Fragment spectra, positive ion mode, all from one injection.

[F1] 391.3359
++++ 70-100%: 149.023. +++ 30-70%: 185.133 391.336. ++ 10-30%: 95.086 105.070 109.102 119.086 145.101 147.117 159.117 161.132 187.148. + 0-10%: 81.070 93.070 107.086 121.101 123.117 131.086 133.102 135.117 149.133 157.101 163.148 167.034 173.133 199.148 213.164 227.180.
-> By mass alone: 173.133 C13H17+, 163.148 C12H19+, 161.132 C12H17+, 159.117 C12H15+, 157.101 C12H13+, 149.133 C11H17+, 147.117 C11H15+, 145.101 C11H13+, 135.117 C10H15+, 133.102 C10H13+, 131.086 C10H11+, 123.117 C9H15+, 121.101 C9H13+, 119.086 C9H11+, 109.102 C8H13+, 107.086 C8H11+, 105.070 C8H9+, 95.086 C7H11+, 93.070 C7H9+, 81.070 C6H9+. tR 7.7 min.

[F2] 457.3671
++++ 70-100%: 191.179 [C14H23+] 203.179 [C15H23+]. ++ 10-30%: 95.086 [C7H11+] 107.086 [C8H11+] 109.102 [C8H13+] 119.086 [C9H11+] 121.101 [C9H13+] 133.101 [C10H13+] 135.117 [C10H15+] 147.117 [C11H15+] 161.133 [C12H17+] 163.148 [C12H19+] 189.164 [C14H21+] 217.195 [C16H25+] 249.185 [C16H25O2+]. + 0-10%: 81.070 [C6H9+] 93.070 [C7H9+] 123.117 [C9H15+] 149.132 [C11H17+] 159.117 [C12H15+] 175.148 [C13H19+] 177.164 [C13H21+] 201.164 [C15H21+] 205.195 [C15H25+] 221.189 [C15H25O+] 231.211 [C17H27+] 393.350 439.356.
-> Tentatively Oleanolic acid, CC1(C)CCC2(C(=O)O)CCC3(C)C(=CCC4C5(C)CCC(O)C(C)(C)C5CCC43C)C2C1 or a related isomer (C30H48O3, [M+H]+). tR 8.1 min.
Candidates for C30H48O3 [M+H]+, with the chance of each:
  Oleanolic acid, CC1(C)CCC2(C(=O)O)CCC3(C)C(=CCC4C5(C)CCC(O)C(C)(C)C5CCC43C)C2C1 (0.19)
  Ursolic acid, CC1CCC2(C(=O)O)CCC3(C)C(=CCC4C5(C)CCC(O)C(C)(C)C5CCC43C)C2C1C (0.12)
  Katonic acid, CC1(C(=O)O)CCC2(C)CCC3(C)C(=CCC4C5(C)CCC(O)C(C)(C)C5CCC43C)C2C1 (0.07)
  Ursolic acid (Malol), CC1CC(C(=O)O)C2CCC3(C)C(=CCC4C5(C)CCC(O)C(C)(C)C5CCC43C)C2C1C (0.05)
  Oleanolic Acid (Caryophyllin), CC1(C)CC(C(=O)O)C2CCC3(C)C(=CCC4C5(C)CCC(O)C(C)(C)C5CCC43C)C2C1 (0.05)
  other (0.52)

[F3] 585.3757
++++ 70-100%: 585.375 [precursor]. ++ 10-30%: 89.060 251.125 [C12H20NaO4+] 309.891. + 0-10%: 99.135 307.151 [C15H24NaO5+] 309.857 311.352 529.009 543.266 572.872.
-> Likely formula C33H54O7 ([M+Na]+, ion C33H54NaO7+). Another ion of the same compound would help confirm this. tR 8.5 min.

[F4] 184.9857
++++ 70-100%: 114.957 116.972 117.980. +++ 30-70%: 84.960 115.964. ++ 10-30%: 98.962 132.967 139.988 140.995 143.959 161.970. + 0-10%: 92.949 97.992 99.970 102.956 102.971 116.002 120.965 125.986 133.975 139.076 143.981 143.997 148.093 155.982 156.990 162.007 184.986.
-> Reads as inorganic or metal-containing ion. tR 7.7 min.

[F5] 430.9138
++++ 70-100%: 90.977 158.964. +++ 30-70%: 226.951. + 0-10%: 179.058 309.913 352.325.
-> Likely salt cluster ion: C6H6O12Na7+. tR 8.3 min.

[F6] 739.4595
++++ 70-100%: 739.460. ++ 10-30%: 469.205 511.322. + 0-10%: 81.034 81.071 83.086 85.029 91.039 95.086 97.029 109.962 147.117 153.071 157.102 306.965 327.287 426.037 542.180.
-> By mass alone: 157.102 C12H13+, 147.117 C11H15+, 95.086 C7H11+, 91.039 C3H7O3+, 83.086 C6H11+, 81.034 C5H5O+. tR 8.4 min.

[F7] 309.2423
++++ 70-100%: 179.143 [C12H19O+]. +++ 30-70%: 93.070 [C7H9+] 135.117 [C10H15+] 277.216 [C18H29O2+ (CH4O lost)]. ++ 10-30%: 79.055 [C6H7+] 81.071 [C6H9+] 91.055 [C7H7+] 95.086 [C7H11+] 99.081 [C6H11O+] 105.071 [C8H9+] 107.086 [C8H11+] 109.102 [C8H13+] 121.101 [C9H13+] 133.101 [C10H13+] 149.132 [C11H17+] 151.112 [C10H15O+] 161.132 [C12H17+]. + 0-10%: 83.050 [C5H7O+] 83.086 [C6H11+] 90.977 95.050 [C6H7O+] 97.065 [C6H9O+] 107.050 [C7H7O+] 119.086 [C9H11+] 137.096 [C9H13O+] 145.101 [C11H13+] 147.117 [C11H15+] 259.205 [C18H27O+ (CH6O2 lost)].
-> Tentatively the lipid FA 18:3;O methyl ester (C19H32O3, [M+H]+). tR 8.0 min.

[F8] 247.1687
++++ 70-100%: 124.087 201.164 [C15H21+ (CH2O2 lost)]. +++ 30-70%: 133.101 [C10H13+]. ++ 10-30%: 107.086 [C8H11+] 119.086 [C9H11+] 131.086 [C10H11+] 145.101 [C11H13+] 159.117 [C12H15+ (C4H8O2 lost)] 177.091 [C11H13O2+ (C5H10 lost)] 247.169 [precursor]. + 0-10%: 81.070 91.055 93.070 [C7H9+] 95.086 [C7H11+] 105.070 [C8H9+] 109.102 121.101 [C9H13+] 147.117 [C11H15+] 148.087 159.080 161.132 163.075 173.096 173.132 [C13H17+ (C3H6O2 lost)] 191.107 203.179 [C15H23+ (CO2 lost)] 219.175 229.159 [C16H21O+ (H2O lost)].
-> Tentative composition C16H23O2+. A better scan would help confirm this. tR 8.1 min.

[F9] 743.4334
++++ 70-100%: 743.434 [precursor]. ++ 10-30%: 465.209 [C22H34NaO9+] 519.293 [C27H44NaO8+]. + 0-10%: 79.055 [C6H7+] 81.034 [C5H5O+] 81.070 [C6H9+] 83.086 [C6H11+] 85.029 [C4H5O2+] 91.039 [C3H7O3+] 91.055 [C7H7+] 93.070 [C7H9+] 95.050 [C6H7O+] 95.086 [C7H11+] 97.029 [C5H5O2+] 99.044 [C5H7O2+] 101.024 [C4H5O3+] 105.070 [C8H9+] 107.086 [C8H11+] 119.086 [C9H11+] 121.102 [C9H13+] 127.039 [C6H7O3+] 129.070 [C10H9+] 135.117 145.102 [C11H13+] 161.132 [C12H17+] 243.085 [C9H16NaO6+] 247.131 [C13H20NaO3+] 335.261.
-> Likely formula C40H64O11 ([M+Na]+, ion C40H64NaO11+). tR 8.2 min.

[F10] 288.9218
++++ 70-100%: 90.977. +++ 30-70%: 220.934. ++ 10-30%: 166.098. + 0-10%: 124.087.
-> Reads as inorganic or metal-containing ion. tR 7.9 min.

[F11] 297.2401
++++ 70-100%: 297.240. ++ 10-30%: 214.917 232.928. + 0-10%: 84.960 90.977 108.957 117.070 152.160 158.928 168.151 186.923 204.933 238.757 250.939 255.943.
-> Reads as inorganic or metal-containing ion. tR 7.4 min.

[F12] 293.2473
++++ 70-100%: 81.070 [C6H9+] 95.086 [C7H11+]. +++ 30-70%: 109.102 [C8H13+]. ++ 10-30%: 79.055 [C6H7+] 121.102 [C9H13+] 123.117 [C9H15+] 135.116 [C10H15+] 137.132 [C10H17+] 149.133 [C11H17+] 173.133 243.209 261.221 [C18H29O+ (CH4O lost)] 293.249 [precursor]. + 0-10%: 83.086 [C6H11+] 91.055 [C7H7+] 93.070 [C7H9+] 105.070 [C8H9+] 107.086 [C8H11+] 119.085 [C9H11+] 131.086 [C10H11+] 133.102 [C10H13+] 145.101 [C11H13+] 147.117 [C11H15+] 151.148 [C11H19+] 159.117 [C12H15+] 161.133 [C12H17+] 163.112 [C11H15O+] 187.148.
-> Tentatively the lipid FA 18:3 methyl ester (C19H32O2, [M+H]+). tR 7.6 min.

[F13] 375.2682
++++ 70-100%: 93.070 [C7H9+] 105.070 [C8H9+] 119.086 [C9H11+] 121.101 [C9H13+] 145.101 [C11H13+]. +++ 30-70%: 81.071 [C6H9+] 91.055 [C7H7+] 95.050 [C6H7O+] 95.086 [C7H11+] 107.086 [C8H11+] 109.101 [C8H13+] 131.086 [C10H11+] 133.101 [C10H13+] 143.086 [C11H11+] 157.101 [C12H13+] 159.117 [C12H15+]. ++ 10-30%: 79.055 [C6H7+] 117.070 [C9H9+] 121.065 [C8H9O+] 135.117 [C10H15+] 147.117 [C11H15+] 169.101 [C13H13+] 171.117 [C13H15+] 173.132 [C13H17+] 183.117 [C14H15+] 187.148 [C14H19+] 197.132 [C15H17+] 209.132 [C16H17+].
-> Tentative composition C27H35O+. tR 7.7 min.
Candidates, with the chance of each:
  3-hydroxy-10'-apo-alpha-carotenal, CC(C=CC=O)=CC=CC=C(C)C=CC=C(C)C=CC1C(C)=CC(O)CC1(C)C as [M+H-H2O]+ (0.13)
  CC(C=CC=O)=CC=CC=C(C)C=CC=C(C)C=CC1C(C)=CC=CC1(C)C as [M+H]+ (in silico) (0.09)
  other (0.78)

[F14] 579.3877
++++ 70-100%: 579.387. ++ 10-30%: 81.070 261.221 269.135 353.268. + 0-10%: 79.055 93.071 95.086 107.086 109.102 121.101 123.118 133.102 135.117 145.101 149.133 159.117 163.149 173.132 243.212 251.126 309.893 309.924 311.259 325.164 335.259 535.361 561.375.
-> Candidate ion formulas, none certain: C27H56N4O7P+ (87% of fragment height); C32H52N4NaO4+ (92% of fragment height). By mass alone: 173.132 C13H17+, 163.149 C12H19+, 159.117 C12H15+, 149.133 C11H17+, 145.101 C11H13+, 135.117 C10H15+, 133.102 C10H13+, 121.101 C9H13+, 109.102 C8H13+, 107.086 C8H11+, 95.086 C7H11+, 93.071 C7H9+, 81.070 C6H9+, 79.055 C6H7+. tR 8.4 min.

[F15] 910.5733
++++ 70-100%: 285.169 [C15H25O5+] 341.305 [C21H41O3+] 551.430 [C33H59O6+]. +++ 30-70%: 193.122 [C12H17O2+] 211.133 [C12H19O3+]. ++ 10-30%: 81.034 [C5H5O+] 81.070 [C6H9+] 83.086 [C6H11+] 91.055 [C7H7+] 95.050 [C6H7O+] 95.086 [C7H11+] 147.117 [C11H15+] 175.112 [C12H15O+] 267.159 [C15H23O4+] 533.422 [C33H57O5+]. + 0-10%: 79.055 [C6H7+] 85.029 [C4H5O2+] 85.102 [C6H13+] 97.029 [C5H5O2+] 97.102 [C7H13+] 105.070 [C8H9+] 109.102 [C8H13+] 111.081 [C7H11O+] 119.086 [C9H11+] 129.070 [C10H9+] 131.085 [C10H11+] 133.102 [C10H13+] 157.102 [C12H13+].
-> Likely formula C45H80O17 ([M+NH4]+, ion C45H84NO17+). tR 7.7 min.

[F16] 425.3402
++++ 70-100%: 425.341 [precursor]. +++ 30-70%: 90.977. ++ 10-30%: 81.071 [C6H9+] 95.086 [C7H11+] 107.086 [C8H11+] 109.102 [C8H13+] 119.086 [C9H11+] 121.102 [C9H13+] 123.117 [C9H15+] 133.101 [C10H13+] 135.117 [C10H15+] 147.116 [C11H15+] 161.132 [C12H17+] 165.128 [C11H17O+] 173.133 [C13H17+] 187.148 [C14H19+] 203.143 [C14H19O+] 209.079 217.159 [C15H21O+] 220.935 243.211 [C18H27+] 261.221 [C18H29O+] 271.205 288.923 407.328. + 0-10%: 93.071 [C7H9+] 269.192 285.220.
-> Tentative composition C29H45O2+. A better scan would help confirm this. tR 8.4 min.

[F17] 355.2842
++++ 70-100%: 81.070 [C6H9+] 95.086 [C7H11+] 245.226 [C18H29+] 263.237 [C18H31O+ (C3H8O3 lost)]. +++ 30-70%: 109.101 [C8H13+] 121.101 [C9H13+] 123.117 [C9H15+] 161.132 [C12H17+] 337.274 [C21H37O3+ (H2O lost)]. ++ 10-30%: 79.055 [C6H7+] 83.086 [C6H11+] 91.055 [C7H7+] 93.070 [C7H9+] 97.102 [C7H13+] 105.070 [C8H9+] 107.086 [C8H11+] 119.086 [C9H11+] 133.101 [C10H13+] 135.117 [C10H15+] 137.132 [C10H17+] 147.117 [C11H15+] 149.132 [C11H17+] 151.148 [C11H19+] 163.148 [C12H19+] 165.163 [C12H21+] 175.148 [C13H19+] 189.164 [C14H21+] 355.283 [precursor].
-> Likely formula C21H38O4 ([M+H]+, ion C21H39O4+). tR 7.6 min.

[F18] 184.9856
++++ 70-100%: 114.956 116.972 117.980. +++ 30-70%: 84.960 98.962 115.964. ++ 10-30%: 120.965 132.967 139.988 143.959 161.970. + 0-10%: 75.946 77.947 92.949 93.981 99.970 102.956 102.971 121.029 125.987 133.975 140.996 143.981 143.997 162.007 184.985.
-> Reads as inorganic or metal-containing ion. tR 8.1 min.

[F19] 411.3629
++++ 70-100%: 203.179 [C15H23+]. +++ 30-70%: 95.086 [C7H11+] 107.086 [C8H11+] 109.101 [C8H13+] 133.102 [C10H13+] 135.117 [C10H15+] 147.117 [C11H15+] 161.132 [C12H17+] 163.148 [C12H19+] 175.148 [C13H19+] 189.164 [C14H21+] 207.174 [C14H23O+]. ++ 10-30%: 81.070 [C6H9+] 93.070 [C7H9+] 105.070 [C8H9+] 119.086 [C9H11+] 121.101 [C9H13+] 123.117 [C9H15+] 145.102 [C11H13+] 149.133 [C11H17+] 159.117 [C12H15+] 177.164 [C13H21+] 187.148 [C14H19+] 191.179 [C14H23+] 201.164 [C15H21+] 231.212 [C17H27+] 393.351 411.362 [precursor].
-> Likely formula C29H46O ([M+H]+, ion C29H47O+). tR 8.2 min.
Candidates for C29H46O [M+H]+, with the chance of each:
  CC1(C)CCC2CCC3(C)C(=CCC4C5(C)CCC(=O)C(C)(C)C5CCC43C)C2C1 (0.29)
  CC1CCC2(C)CCC3(C)C(=CCC4C5(C)CCC(=O)C(C)C5CCC43C)C2C1C (0.03)
  other (0.68)

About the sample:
Source: Stachytarpheta cayennensis
Mass spectrometer: Q Exactive
Sample: method: C18 reverse phase, positive mode, Q Exactive; material: plant; latitude and longitude as deposited: 21.62 N, 158.02 W; extract: methanol-water (4:1)
Dataset: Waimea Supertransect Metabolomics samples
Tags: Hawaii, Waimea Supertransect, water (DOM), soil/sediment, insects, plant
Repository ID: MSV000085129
